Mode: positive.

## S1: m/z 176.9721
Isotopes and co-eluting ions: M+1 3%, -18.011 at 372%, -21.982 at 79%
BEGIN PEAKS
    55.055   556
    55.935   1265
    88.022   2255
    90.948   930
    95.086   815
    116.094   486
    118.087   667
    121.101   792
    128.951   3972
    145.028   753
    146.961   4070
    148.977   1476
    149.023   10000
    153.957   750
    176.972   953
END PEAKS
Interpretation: Likely inorganic or metal-containing ion. RT = 5.8 min Collision energy 30.

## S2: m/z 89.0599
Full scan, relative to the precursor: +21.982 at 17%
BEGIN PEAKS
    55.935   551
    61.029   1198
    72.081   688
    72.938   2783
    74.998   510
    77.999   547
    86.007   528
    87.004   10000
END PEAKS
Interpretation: C4H9O2+; most likely C4H8O2 as [M+H]+. No structure assigned. Some main peaks are unassigned, so the spectrum may be mixed. RT = 5.9 min Collision energy 30.

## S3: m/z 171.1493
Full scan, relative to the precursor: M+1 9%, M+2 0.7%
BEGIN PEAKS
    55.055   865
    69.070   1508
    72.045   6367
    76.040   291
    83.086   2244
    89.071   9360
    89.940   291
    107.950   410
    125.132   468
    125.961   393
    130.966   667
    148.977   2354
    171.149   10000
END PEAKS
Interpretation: C9H19N2O+; most likely C9H18N2O as [M+H]+. No structure assigned. RT = 5.9 min Collision energy 30.
Assigned peaks: 55.055: C4H7+; 69.070: C5H9+; 72.045: C3H6NO+ (C6H13N lost); 83.086: C6H11+ (C3H8N2O lost); 89.071: C3H9N2O+ (C6H10 lost); 171.149: C9H19N2O+ precursor
Chance of each structure for C9H18N2O [M+H]+: 3-Cyclohexyl-1,1-dimethylurea, CN(C)C(=O)NC1CCCCC1 0.27; other 0.73

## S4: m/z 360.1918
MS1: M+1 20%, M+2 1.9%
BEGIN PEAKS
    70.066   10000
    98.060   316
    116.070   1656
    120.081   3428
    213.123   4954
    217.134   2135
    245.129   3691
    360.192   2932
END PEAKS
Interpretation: [M+H]+ of C19H25N3O4; probably Phe-Pro-Pro, NC(Cc1ccccc1)C(=O)N1CCCC1C(=O)N1CCCC1C(=O)O or a near isomer. RT = 5.9 min Collision energy 30.
Assigned peaks: 70.066: C4H8N+; 116.070: C5H10NO2+; 120.081: C8H10N+; 213.123: C10H17N2O3+; 217.134: C13H17N2O+; 245.129: C14H17N2O2+; 360.192: C19H26N3O4+ precursor
Chance of each structure for C19H25N3O4 [M+H]+: Phe-Pro-Pro, NC(Cc1ccccc1)C(=O)N1CCCC1C(=O)N1CCCC1C(=O)O 0.75; other 0.25

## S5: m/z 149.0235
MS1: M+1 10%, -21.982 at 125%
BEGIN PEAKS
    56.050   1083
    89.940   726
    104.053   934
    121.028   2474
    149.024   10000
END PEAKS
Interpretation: Best ion formula, uncertain: C8H5O3+. RT = 5.9 min Collision energy 30.

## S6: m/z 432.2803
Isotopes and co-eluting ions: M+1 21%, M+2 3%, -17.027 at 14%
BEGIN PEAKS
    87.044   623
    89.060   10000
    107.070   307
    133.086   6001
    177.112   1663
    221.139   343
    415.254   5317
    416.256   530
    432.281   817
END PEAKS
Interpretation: Likely Nonaethylene glycol, OCCOCCOCCOCCOCCOCCOCCOCCOCCO (C18H38O10, [M+NH4]+). Likely class: Organooxygen compounds. RT = 6.0 min Collision energy 30.
Assigned peaks: 87.044: C4H7O2+; 89.060: C4H9O2+; 133.086: C6H13O3+; 177.112: C8H17O4+; 415.254: C18H39O10+ (NH3 lost); 432.281: C18H42NO10+ precursor
Chance of each structure for C18H38O10 [M+NH4]+: Nonaethylene glycol, OCCOCCOCCOCCOCCOCCOCCOCCOCCO 0.87; other 0.13

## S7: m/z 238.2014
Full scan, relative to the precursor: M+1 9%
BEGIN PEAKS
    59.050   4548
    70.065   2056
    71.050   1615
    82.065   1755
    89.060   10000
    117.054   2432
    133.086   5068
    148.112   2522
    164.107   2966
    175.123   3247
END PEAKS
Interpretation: Unknown. RT = 6.0 min Collision energy 30.

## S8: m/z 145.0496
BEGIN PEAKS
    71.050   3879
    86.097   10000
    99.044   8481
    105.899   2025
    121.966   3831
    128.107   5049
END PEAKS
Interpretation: Losses from the precursor: CH2O2 to 99.044, C2H2O3 to 71.050. Fragments with one fitting formula: 99.044 C5H7O2+, 71.050 C4H7O+. The spectrum may be mixed. RT = 6.0 min Collision energy 30.

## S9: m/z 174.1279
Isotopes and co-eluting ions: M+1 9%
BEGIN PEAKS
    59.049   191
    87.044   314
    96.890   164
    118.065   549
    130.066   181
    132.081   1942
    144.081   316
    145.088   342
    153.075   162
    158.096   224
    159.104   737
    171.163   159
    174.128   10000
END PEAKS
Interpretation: [M+H]+ of C12H15N; probably 2,2,4-Trimethyl-1,2-dihydroquinoline, CC1=CC(C)(C)Nc2ccccc21 or a near isomer. Likely class: Quinolines and derivatives. RT = 6.0 min Collision energy 30.
Assigned peaks: 118.065: C8H8N+ (C4H8 lost); 130.066: C9H8N+ (C3H8 lost); 132.081: C9H10N+ (C3H6 lost); 144.081: C10H10N+ (C2H6 lost); 145.088: C10H11N+•; 158.096: C11H12N+ (CH4 lost); 159.104: C11H13N+•; 174.128: C12H16N+ precursor
Chance of each structure for C12H15N [M+H]+: 2,2,4-Trimethyl-1,2-dihydroquinoline, CC1=CC(C)(C)Nc2ccccc21 0.42; other 0.58

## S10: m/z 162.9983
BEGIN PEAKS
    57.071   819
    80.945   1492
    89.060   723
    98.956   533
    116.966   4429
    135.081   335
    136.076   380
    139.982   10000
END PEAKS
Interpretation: Likely inorganic or metal-containing ion. The spectrum may be mixed. RT = 6.0 min Collision energy 30.

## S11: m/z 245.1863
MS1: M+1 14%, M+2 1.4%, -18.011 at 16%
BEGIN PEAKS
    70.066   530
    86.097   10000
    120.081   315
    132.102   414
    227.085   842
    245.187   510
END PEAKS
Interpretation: [M+H]+ of C12H24N2O3; a weak lead is Leucylleucine, CC(C)CC(N)C(=O)NC(CC(C)C)C(=O)O or something close to it. Likely class: Carboxylic acids and derivatives. RT = 6.1 min Collision energy 30.
Assigned peaks: 70.066: C4H8N+; 86.097: C5H12N+; 132.102: C6H14NO2+; 245.187: C12H25N2O3+ precursor
Chance of each structure for C12H24N2O3 [M+H]+: Leucylleucine, CC(C)CC(N)C(=O)NC(CC(C)C)C(=O)O 0.50; H-Leu-Ile-OH, CCC(C)C(NC(=O)C(N)CC(C)C)C(=O)O 0.04; H-Ile-Leu-OH, CCC(C)C(N)C(=O)NC(CC(C)C)C(=O)O 0.03; other 0.43

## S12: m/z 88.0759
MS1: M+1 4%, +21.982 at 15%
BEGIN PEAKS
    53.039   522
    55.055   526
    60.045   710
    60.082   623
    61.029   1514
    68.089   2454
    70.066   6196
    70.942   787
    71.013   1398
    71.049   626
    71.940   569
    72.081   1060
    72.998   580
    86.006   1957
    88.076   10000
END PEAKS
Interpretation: C4H10NO+; most likely C4H9NO as [M+H]+. No structure assigned. RT = 6.1 min Collision energy 30.

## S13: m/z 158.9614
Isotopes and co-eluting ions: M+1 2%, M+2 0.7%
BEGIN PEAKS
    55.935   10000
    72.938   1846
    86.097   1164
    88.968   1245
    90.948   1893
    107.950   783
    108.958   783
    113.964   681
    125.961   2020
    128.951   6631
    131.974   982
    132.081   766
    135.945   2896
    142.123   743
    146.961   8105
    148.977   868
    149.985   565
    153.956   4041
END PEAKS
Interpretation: Likely inorganic or metal-containing ion. RT = 6.1 min Collision energy 30.

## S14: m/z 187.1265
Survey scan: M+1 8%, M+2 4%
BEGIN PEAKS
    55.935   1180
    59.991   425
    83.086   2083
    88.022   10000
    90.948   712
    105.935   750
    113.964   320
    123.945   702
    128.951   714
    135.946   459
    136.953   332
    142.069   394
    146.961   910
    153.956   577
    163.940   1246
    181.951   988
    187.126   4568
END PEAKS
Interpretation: [M+H]+ of C9H18N2S; a weak lead is 3-cyclohexyl-1,1-dimethylthiourea, CN(C)C(=S)NC1CCCCC1 or something close to it. RT = 6.1 min Collision energy 30.
Assigned peaks: 59.991: CH2NS+; 83.086: C6H11+; 88.022: C3H6NS+ (C6H13N lost); 187.126: C9H19N2S+ precursor
Chance of each structure for C9H18N2S [M+H]+: 3-cyclohexyl-1,1-dimethylthiourea, CN(C)C(=S)NC1CCCCC1 0.46; other 0.54

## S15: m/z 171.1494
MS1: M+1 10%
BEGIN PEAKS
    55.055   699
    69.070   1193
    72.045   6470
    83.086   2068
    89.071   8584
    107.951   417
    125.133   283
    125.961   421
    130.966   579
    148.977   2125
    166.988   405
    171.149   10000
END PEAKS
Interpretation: C9H19N2O+; most likely C9H18N2O as [M+H]+. No structure assigned. RT = 6.2 min Collision energy 30.
Assigned peaks: 55.055: C4H7+; 69.070: C5H9+; 72.045: C3H6NO+ (C6H13N lost); 83.086: C6H11+ (C3H8N2O lost); 89.071: C3H9N2O+ (C6H10 lost); 171.149: C9H19N2O+ precursor
Chance of each structure for C9H18N2O [M+H]+: 3-Cyclohexyl-1,1-dimethylurea, CN(C)C(=O)NC1CCCCC1 0.27; other 0.73

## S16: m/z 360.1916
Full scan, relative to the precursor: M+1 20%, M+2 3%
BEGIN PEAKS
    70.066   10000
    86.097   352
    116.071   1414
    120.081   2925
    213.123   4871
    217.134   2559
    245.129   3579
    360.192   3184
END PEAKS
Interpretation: [M+H]+ of C19H25N3O4; probably Phe-Pro-Pro, NC(Cc1ccccc1)C(=O)N1CCCC1C(=O)N1CCCC1C(=O)O or a near isomer. Likely class: Polypeptides. RT = 6.2 min Collision energy 30.
Assigned peaks: 70.066: C4H8N+; 116.071: C5H10NO2+; 120.081: C8H10N+; 213.123: C10H17N2O3+; 217.134: C13H17N2O+; 245.129: C14H17N2O2+; 360.192: C19H26N3O4+ precursor
Chance of each structure for C19H25N3O4 [M+H]+: Phe-Pro-Pro, NC(Cc1ccccc1)C(=O)N1CCCC1C(=O)N1CCCC1C(=O)O 0.75; other 0.25

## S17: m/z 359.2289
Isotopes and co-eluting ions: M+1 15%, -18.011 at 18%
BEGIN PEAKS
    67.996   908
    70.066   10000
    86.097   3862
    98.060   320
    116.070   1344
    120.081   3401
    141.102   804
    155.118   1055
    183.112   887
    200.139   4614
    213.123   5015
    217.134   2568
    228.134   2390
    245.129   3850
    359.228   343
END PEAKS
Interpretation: [M+H]+ of C16H30N4O5; a weak lead is Asn-Leu-Ile, CCC(C)C(NC(=O)C(CC(C)C)NC(=O)C(N)CC(N)=O)C(=O)O or something close to it. Likely class: Polypeptides. A better scan would help confirm this. RT = 6.2 min Collision energy 30.
Assigned peaks: 70.066: C4H8N+; 86.097: C5H12N+; 116.070: C5H10NO2+; 120.081: C8H10N+; 141.102: C7H13N2O+; 155.118: C8H15N2O+; 183.112: C9H15N2O2+; 200.139: C9H18N3O2+; 213.123: C10H17N2O3+; 217.134: C13H17N2O+; 228.134: C10H18N3O3+; 245.129: C14H17N2O2+; 359.228: C16H31N4O5+ precursor
Chance of each structure for C16H30N4O5 [M+H]+: Asn-Ile-Ile, CCC(C)C(NC(=O)C(NC(=O)C(N)CC(N)=O)C(C)CC)C(=O)O 0.09; Asn-Ile-Leu, CCC(C)C(NC(=O)C(N)CC(N)=O)C(=O)NC(CC(C)C)C(=O)O 0.04; Asn-Leu-Ile, CCC(C)C(NC(=O)C(CC(C)C)NC(=O)C(N)CC(N)=O)C(=O)O 0.04; other 0.83

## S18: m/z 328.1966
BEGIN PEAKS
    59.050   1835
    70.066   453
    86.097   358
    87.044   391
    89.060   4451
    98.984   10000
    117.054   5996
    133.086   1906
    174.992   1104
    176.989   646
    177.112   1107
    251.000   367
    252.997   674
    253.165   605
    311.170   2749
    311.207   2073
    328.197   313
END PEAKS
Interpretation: Best ion formula, uncertain: C13H30NO8+. This ion alone may not settle the call. The spectrum may be mixed. RT = 6.3 min Collision energy 30.
Assigned peaks: 59.050: C3H7O+; 89.060: C4H9O2+; 117.054: C5H9O3+; 133.086: C6H13O3+; 177.112: C8H17O4+; 253.165: C11H25O6+ (C2H5NO2 lost); 311.170: C13H27O8+ (NH3 lost); 328.197: C13H30NO8+ precursor

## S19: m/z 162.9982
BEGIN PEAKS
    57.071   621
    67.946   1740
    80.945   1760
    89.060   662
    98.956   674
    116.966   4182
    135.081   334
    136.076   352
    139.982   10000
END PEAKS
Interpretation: Likely inorganic or metal-containing ion. The spectrum may be mixed. RT = 6.3 min Collision energy 30.

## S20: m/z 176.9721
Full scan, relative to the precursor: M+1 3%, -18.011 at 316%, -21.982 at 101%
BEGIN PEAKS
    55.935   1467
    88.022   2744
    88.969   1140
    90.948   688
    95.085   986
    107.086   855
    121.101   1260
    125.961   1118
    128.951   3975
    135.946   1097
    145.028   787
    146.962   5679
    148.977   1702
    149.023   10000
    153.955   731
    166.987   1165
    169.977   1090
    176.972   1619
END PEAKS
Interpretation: Likely inorganic or metal-containing ion. RT = 6.4 min Collision energy 30.

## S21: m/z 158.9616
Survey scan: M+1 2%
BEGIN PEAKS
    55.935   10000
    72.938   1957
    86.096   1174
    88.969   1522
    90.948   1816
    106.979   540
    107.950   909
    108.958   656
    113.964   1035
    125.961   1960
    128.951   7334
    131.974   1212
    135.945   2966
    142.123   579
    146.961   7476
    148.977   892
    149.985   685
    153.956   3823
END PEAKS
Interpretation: Likely inorganic or metal-containing ion. RT = 6.4 min Collision energy 30.

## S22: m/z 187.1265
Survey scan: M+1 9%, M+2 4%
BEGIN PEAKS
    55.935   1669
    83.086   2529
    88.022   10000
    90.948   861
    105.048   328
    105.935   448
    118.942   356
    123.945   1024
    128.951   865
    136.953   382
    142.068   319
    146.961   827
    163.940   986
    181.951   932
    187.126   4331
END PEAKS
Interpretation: [M+H]+ of C9H18N2S; a weak lead is 3-cyclohexyl-1,1-dimethylthiourea, CN(C)C(=S)NC1CCCCC1 or something close to it. RT = 6.4 min Collision energy 30.
Assigned peaks: 83.086: C6H11+; 88.022: C3H6NS+ (C6H13N lost); 187.126: C9H19N2S+ precursor
Chance of each structure for C9H18N2S [M+H]+: 3-cyclohexyl-1,1-dimethylthiourea, CN(C)C(=S)NC1CCCCC1 0.46; other 0.54

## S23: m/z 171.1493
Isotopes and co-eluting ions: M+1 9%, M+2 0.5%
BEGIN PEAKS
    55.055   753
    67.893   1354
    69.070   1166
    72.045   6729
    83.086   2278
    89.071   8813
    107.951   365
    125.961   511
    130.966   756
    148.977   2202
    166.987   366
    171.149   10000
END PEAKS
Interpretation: C9H19N2O+; most likely C9H18N2O as [M+H]+. No structure assigned. RT = 6.4 min Collision energy 30.
Assigned peaks: 55.055: C4H7+; 69.070: C5H9+; 72.045: C3H6NO+ (C6H13N lost); 83.086: C6H11+ (C3H8N2O lost); 89.071: C3H9N2O+ (C6H10 lost); 171.149: C9H19N2O+ precursor
Chance of each structure for C9H18N2O [M+H]+: 3-Cyclohexyl-1,1-dimethylurea, CN(C)C(=O)NC1CCCCC1 0.27; other 0.73

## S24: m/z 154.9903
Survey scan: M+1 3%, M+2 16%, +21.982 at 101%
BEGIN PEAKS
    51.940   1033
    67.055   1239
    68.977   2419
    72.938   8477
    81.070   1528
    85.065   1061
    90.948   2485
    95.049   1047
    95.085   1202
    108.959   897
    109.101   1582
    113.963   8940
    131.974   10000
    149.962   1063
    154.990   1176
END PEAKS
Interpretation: Likely inorganic or metal-containing ion. RT = 6.4 min Collision energy 30.

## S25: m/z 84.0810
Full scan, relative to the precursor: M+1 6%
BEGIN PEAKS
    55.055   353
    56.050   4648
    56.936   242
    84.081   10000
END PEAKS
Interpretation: C5H10N+; most likely C5H9N as [M+H]+. No structure assigned. RT = 6.5 min Collision energy 30.
Assigned peaks: 55.055: C4H7+ (CH3N lost); 56.050: C3H6N+ (C2H4 lost); 84.081: C5H10N+ precursor
Chance of each structure for C5H9N [M+H]+: Pentanenitrile, CCCCC#N 0.37; 2-Methylbutyronitrile, CCC(C)C#N 0.14; 2-ethyl-3-methyl-2H-azirine, CCC1N=C1C 0.07; other 0.42

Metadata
Mass spectrometer: Thermo Scientific Q Exactive Plus
